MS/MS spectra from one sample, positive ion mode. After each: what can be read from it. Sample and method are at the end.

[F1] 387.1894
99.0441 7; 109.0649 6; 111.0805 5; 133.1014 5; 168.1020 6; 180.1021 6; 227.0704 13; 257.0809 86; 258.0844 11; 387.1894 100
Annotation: Fragments with one fitting formula: 133.1014 C10H13+, 111.0805 C7H11O+, 109.0649 C7H9O+, 99.0441 C5H7O2+. Formula: undetermined. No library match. Eluted at 209 s.

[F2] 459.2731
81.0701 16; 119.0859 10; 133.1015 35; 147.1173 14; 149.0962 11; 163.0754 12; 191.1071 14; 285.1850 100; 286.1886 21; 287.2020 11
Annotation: Fragments with one fitting formula: 149.0962 C10H13O+, 147.1173 C11H15+, 133.1015 C10H13+, 119.0859 C9H11+, 81.0701 C6H9+. Candidate ion formulas, none certain: C27H39O6+ (score 0.26, explains 94%). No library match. Eluted at 271 s.

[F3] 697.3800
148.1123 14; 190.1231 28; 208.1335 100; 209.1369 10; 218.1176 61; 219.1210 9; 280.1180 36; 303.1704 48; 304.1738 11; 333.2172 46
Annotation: Fragments with one fitting formula: 148.1123 C10H14N+. Formula: undetermined. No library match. Eluted at 226 s.

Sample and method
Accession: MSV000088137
